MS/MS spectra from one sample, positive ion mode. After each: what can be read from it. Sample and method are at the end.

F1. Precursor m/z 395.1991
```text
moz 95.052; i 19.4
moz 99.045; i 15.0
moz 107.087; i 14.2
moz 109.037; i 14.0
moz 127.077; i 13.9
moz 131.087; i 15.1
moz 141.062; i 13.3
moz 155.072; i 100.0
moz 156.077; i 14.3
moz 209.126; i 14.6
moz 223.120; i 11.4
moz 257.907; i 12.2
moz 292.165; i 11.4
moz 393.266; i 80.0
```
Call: Low-mass fragments fit 107.087 C8H11+, 99.045 C5H7O2+. No formula scored well. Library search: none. RT 7.6 min.

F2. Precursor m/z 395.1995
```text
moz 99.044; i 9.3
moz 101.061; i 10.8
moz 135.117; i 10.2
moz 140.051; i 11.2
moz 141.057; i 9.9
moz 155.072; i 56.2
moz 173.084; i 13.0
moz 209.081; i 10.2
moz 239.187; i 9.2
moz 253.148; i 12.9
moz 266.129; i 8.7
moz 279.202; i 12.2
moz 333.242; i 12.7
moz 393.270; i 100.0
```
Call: Low-mass fragments fit 135.117 C10H15+. No formula scored well. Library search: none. RT 7.7 min.

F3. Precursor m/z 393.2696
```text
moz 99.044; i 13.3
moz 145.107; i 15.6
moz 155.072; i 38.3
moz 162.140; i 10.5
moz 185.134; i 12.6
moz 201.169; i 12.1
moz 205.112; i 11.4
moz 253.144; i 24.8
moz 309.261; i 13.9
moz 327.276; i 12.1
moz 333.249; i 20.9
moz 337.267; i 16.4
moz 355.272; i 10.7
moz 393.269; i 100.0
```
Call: Neutral losses: C2H4O2 to 333.249. Low-mass fragments fit 145.107 C5H13N4O+. No formula scored well. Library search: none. RT 7.7 min.

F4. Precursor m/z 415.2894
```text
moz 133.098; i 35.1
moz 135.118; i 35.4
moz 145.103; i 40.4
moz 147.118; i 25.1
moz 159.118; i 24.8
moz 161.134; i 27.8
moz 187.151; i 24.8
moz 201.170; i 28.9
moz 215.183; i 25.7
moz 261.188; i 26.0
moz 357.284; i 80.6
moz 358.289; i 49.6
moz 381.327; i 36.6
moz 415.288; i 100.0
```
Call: Low-mass fragments fit 159.118 C12H15+, 147.118 C11H15+, 135.118 C10H15+. No formula scored well. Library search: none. RT 7.8 min.

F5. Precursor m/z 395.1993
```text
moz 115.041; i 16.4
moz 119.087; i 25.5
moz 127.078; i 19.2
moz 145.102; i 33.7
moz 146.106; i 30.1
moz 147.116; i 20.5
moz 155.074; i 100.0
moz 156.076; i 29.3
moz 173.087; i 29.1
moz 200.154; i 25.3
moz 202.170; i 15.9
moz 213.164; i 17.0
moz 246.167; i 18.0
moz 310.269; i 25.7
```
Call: No formula scored well. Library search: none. RT 7.8 min.

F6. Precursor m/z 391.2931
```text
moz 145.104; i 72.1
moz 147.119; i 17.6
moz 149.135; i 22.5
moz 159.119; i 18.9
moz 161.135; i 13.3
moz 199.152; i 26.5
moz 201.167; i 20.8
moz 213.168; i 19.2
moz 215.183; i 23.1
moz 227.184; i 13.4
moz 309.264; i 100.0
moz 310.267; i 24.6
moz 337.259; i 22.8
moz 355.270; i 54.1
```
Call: Neutral losses: 2 H2O to 355.270, 3 H2O to 337.259. No formula scored well. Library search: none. RT 7.9 min.

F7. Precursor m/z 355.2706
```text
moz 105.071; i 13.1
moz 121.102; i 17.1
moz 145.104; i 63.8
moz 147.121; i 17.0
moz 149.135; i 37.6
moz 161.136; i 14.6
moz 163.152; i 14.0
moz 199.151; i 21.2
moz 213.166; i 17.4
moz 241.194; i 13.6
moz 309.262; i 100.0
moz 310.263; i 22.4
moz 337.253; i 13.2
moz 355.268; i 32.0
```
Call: Low-mass fragments fit 121.102 C9H13+. No formula scored well. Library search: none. RT 7.9 min.

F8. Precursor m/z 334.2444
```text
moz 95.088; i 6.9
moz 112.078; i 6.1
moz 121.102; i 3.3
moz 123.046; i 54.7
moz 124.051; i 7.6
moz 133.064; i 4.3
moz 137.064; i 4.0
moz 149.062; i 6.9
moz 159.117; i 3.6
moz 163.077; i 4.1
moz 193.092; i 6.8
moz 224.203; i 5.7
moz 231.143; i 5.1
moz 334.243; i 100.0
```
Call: Low-mass fragments fit 121.102 C9H13+. No formula scored well. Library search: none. RT 8.0 min.

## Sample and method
The study covers: Homo sapiens, Rattus norvegicus
Mass spectrometer: maXis
Preparation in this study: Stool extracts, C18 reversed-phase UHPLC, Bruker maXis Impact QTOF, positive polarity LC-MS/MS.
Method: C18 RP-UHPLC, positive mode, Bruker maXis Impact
Material: stool
Project: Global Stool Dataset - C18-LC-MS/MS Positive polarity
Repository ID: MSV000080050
